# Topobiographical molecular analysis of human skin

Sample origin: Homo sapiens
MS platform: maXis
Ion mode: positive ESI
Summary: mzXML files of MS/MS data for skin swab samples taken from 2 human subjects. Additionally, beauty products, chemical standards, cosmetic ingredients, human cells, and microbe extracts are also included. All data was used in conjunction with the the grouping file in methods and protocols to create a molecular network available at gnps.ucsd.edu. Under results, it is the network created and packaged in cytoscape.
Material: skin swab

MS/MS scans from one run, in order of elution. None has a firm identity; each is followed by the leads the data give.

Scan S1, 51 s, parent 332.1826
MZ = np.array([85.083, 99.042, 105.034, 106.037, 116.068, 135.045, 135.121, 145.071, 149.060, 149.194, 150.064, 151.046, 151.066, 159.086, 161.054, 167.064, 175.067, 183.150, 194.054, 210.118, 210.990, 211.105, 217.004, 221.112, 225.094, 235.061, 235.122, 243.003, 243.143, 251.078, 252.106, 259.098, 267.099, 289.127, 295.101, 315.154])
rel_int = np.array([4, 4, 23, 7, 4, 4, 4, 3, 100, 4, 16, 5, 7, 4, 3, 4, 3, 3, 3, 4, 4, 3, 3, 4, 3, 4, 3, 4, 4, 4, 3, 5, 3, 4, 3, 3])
ion = ["", "", "C7H5O+", "", "", "", "", "", "C9H9O2+", "", "", "", "", "", "", "", "", "", "", "", "", "", "", "", "", "", "", "", "", "", "", "", "", "", "", ""]
Result: Best ion formula, uncertain: C19H26NO4+.

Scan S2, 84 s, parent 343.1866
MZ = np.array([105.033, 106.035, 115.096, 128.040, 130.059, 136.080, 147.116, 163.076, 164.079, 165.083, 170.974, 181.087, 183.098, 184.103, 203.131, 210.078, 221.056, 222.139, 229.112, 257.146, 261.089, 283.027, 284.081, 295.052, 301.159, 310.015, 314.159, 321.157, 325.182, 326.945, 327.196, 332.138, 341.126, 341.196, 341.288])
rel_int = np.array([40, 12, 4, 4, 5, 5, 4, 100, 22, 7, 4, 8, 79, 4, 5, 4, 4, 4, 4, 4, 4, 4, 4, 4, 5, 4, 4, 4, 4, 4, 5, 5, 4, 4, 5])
ion = ["C7H5O+", "", "", "", "", "", "", "C10H11O2+", "", "", "", "", "", "", "", "", "", "", "", "", "", "", "", "", "", "", "", "", "", "", "", "", "", "", ""]
Result: Best ion formula, uncertain: C21H27O4+. This scan alone may not settle the call.

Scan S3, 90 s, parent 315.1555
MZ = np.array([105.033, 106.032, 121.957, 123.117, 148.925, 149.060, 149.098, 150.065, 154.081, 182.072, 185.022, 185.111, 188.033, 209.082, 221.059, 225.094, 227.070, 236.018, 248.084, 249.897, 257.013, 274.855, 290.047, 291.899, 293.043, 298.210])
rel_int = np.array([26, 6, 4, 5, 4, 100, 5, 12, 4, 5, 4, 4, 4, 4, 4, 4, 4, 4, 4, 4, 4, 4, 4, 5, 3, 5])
ion = ["C7H5O+", "", "", "C9H15+", "", "C9H9O2+", "", "", "", "", "C9H6NaO3+", "", "", "C11H13O4+", "", "", "", "", "", "", "", "", "", "", "", ""]
Result: Best ion formula, uncertain: C17H24NaO4+.
Possible structures for C17H24O4 [M+Na]+ (probability): 19% 2-octanoyloxyethyl benzoate, CCCCCCCC(=O)OCCOC(=O)c1ccccc1; 5% 2-(2-ethylhexanoyloxy)ethyl benzoate, CCCCC(CC)C(=O)OCCOC(=O)c1ccccc1; 76% not listed

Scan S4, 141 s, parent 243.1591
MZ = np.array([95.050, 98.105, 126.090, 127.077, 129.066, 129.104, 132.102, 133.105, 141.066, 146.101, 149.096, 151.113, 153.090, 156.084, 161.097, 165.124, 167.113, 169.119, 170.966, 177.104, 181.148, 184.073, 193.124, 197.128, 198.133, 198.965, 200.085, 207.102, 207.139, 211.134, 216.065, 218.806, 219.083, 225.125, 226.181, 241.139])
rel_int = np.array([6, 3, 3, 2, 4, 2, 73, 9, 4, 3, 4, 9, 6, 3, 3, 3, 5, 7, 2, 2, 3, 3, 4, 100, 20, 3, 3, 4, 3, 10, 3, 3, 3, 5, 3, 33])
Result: Best ion formula, uncertain: C13H23O4+. This ion alone may not settle the call. Much of the strong signal is not assigned to this ion.

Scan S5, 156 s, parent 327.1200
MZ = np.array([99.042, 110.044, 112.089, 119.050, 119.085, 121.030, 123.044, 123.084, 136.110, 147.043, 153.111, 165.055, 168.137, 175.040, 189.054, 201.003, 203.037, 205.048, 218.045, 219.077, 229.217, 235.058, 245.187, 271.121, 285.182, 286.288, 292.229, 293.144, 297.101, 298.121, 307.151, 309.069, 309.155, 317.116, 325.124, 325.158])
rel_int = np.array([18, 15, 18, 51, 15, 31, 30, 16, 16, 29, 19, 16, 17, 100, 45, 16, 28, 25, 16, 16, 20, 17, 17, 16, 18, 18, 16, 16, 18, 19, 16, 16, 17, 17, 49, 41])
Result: Best ion formula, uncertain: C19H19O5+. This scan alone may not settle the call.

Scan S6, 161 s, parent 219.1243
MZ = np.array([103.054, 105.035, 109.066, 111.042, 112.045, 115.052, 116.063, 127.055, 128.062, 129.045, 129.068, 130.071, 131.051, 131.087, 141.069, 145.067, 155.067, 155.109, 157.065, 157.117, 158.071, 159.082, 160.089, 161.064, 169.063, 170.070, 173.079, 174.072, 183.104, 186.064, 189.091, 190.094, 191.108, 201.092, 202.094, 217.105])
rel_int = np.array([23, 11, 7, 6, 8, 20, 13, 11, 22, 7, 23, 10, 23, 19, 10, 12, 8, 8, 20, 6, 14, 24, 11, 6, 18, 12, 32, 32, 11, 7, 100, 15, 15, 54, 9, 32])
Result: Best ion formula, uncertain: C10H19O5+. This scan alone may not settle the call.

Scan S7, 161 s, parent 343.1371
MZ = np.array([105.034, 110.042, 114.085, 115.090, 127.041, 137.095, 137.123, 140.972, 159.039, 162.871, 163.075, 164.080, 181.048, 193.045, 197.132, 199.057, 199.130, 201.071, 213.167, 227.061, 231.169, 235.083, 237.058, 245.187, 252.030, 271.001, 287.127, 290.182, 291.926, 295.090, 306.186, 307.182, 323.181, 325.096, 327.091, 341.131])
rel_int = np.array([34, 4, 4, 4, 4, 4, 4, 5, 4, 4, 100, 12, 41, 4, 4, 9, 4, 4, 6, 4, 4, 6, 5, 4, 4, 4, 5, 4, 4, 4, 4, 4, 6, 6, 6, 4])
ion = ["C7H5O+", "", "", "", "", "C9H13O+", "", "", "C5H7N2O4+", "", "C10H11O2+", "", "", "", "C15H17+", "", "", "", "", "", "", "", "C9H9N4O4+", "", "", "", "", "", "", "", "", "", "", "", "", ""]
Result: Best ion formula, uncertain: C17H19N4O4+. This scan alone may not settle the call.

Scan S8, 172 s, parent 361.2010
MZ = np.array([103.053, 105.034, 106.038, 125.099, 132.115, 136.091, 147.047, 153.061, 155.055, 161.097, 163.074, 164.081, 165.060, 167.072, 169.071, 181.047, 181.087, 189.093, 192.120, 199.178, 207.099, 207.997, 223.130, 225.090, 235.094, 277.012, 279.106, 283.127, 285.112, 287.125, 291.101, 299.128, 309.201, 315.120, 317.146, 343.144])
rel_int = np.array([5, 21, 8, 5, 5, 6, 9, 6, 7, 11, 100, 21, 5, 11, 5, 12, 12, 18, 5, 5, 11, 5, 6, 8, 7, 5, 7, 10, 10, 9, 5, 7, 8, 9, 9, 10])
ion = ["C8H7+", "C7H5O+", "", "", "", "", "", "", "", "C11H13O+", "C10H11O2+", "", "", "", "", "C9H9O4+", "C10H13O3+", "", "", "", "C12H15O3+", "", "C13H19O3+", "", "C13H15O4+", "", "", "", "", "C17H19O4+ (loss of C4H10O)", "", "C18H19O4+ (loss of C3H10O)", "", "", "", ""]
Result: Best ion formula, uncertain: C21H29O5+.

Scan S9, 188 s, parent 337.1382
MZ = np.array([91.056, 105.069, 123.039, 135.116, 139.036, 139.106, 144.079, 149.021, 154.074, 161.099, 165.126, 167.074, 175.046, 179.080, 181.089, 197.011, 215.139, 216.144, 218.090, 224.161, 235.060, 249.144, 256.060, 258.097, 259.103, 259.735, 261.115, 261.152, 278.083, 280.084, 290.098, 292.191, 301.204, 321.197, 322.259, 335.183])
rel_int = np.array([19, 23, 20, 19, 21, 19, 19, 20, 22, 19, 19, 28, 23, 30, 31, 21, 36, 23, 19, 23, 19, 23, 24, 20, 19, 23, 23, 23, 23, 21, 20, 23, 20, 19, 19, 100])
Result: Best ion formula, uncertain: C19H22NaO4+. This ion alone may not settle the call.

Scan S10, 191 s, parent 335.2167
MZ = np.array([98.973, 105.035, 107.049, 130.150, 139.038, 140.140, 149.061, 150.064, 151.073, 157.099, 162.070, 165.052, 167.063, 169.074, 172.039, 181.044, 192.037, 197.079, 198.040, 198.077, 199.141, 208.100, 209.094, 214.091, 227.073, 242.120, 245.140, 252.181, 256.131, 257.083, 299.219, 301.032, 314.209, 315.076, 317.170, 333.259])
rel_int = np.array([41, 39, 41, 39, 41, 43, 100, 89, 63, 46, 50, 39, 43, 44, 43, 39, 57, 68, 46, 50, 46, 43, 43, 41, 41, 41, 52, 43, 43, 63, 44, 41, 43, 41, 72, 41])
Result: Best ion formula, uncertain: C18H32NaO4+. This ion alone may not settle the call.

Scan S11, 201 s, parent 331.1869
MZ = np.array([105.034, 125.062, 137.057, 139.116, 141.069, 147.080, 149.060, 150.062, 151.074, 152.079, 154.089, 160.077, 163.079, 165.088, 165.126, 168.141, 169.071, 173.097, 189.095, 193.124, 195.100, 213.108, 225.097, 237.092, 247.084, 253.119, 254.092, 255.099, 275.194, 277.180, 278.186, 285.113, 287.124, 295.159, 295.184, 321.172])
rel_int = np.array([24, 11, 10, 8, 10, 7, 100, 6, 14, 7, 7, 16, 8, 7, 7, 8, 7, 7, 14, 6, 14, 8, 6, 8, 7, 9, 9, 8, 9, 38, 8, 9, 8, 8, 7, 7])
ion = ["C7H5O+", "", "C8H9O2+", "", "C11H9+", "C10H11O+", "C9H9O2+", "", "C9H11O2+", "", "", "", "", "", "C11H17O+", "", "", "C12H13O+", "", "", "C11H15O3+", "", "", "", "", "C17H17O2+ (loss of C3H10O2)", "", "", "", "C17H25O3+ (loss of C3H2O)", "", "", "C17H19O4+ (loss of C3H8)", "", "", ""]
Result: Best ion formula, uncertain: C20H27O4+. This scan alone may not settle the call.

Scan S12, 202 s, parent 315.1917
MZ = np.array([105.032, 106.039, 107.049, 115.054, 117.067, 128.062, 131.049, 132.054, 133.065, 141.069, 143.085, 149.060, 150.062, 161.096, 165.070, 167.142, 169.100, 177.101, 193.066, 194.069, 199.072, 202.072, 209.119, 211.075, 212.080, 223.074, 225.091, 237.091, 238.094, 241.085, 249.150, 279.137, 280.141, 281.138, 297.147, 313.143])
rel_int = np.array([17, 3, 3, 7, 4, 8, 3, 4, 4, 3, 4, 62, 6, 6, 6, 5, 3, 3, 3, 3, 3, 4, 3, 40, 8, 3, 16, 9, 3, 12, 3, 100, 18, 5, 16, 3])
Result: Likely calcium adduct ion: CaC12H32N2O3Na+.

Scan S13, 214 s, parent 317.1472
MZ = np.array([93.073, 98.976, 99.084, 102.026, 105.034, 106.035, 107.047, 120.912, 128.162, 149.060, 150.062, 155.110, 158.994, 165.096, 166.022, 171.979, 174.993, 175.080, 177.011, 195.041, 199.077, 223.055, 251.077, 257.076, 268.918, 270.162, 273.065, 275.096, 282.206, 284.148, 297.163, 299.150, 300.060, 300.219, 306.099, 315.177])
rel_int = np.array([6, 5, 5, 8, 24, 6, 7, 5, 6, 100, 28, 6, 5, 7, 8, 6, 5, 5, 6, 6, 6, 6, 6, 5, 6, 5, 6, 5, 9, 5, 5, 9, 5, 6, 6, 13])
ion = ["", "", "", "", "C7H5O+", "", "C7H7O+", "", "", "C9H9O2+", "", "", "", "", "", "", "", "", "", "C8H7N2O4+", "", "", "C15H11N2O2+ (loss of C2H10O2)", "C15H13O4+ (loss of C2H8N2)", "", "", "", "", "", "", "", "", "", "", "", ""]
Result: Likely formula C17H20N2O4 ([M+H]+, ion C17H21N2O4+). This scan alone may not settle the call.

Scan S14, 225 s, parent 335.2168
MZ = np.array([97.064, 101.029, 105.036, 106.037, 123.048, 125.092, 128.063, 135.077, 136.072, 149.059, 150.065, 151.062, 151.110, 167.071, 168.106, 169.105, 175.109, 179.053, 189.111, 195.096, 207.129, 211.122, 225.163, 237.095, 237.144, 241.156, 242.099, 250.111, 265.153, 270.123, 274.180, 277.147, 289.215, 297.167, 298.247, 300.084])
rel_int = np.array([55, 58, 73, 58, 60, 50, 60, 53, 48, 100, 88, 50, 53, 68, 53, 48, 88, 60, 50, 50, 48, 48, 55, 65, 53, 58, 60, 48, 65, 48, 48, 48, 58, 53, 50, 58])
ion = ["", "", "", "", "", "C6H14NaO+", "", "C7H12NaO+", "", "C9H9O2+", "", "", "", "C9H11O3+", "", "", "", "", "C9H17O4+", "C9H16NaO3+", "", "", "", "", "C12H22NaO3+ (loss of C6H10O)", "", "", "", "", "", "", "", "C17H30NaO2+ (loss of CH2O2)", "", "", ""]
Result: Best ion formula, uncertain: C18H32NaO4+. This ion alone may not settle the call.

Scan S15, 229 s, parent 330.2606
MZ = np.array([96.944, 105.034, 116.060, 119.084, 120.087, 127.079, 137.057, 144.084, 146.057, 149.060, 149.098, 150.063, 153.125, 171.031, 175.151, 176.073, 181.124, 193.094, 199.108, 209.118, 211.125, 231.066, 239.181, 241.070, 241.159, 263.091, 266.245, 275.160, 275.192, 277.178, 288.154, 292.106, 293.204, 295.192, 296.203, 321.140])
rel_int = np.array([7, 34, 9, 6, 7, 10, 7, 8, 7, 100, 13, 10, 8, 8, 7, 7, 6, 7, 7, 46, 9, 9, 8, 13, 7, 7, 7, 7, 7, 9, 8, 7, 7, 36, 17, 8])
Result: Best ion formula, uncertain: C18H36NO4+. This scan alone may not settle the call. Much of the strong signal is not assigned to this ion.
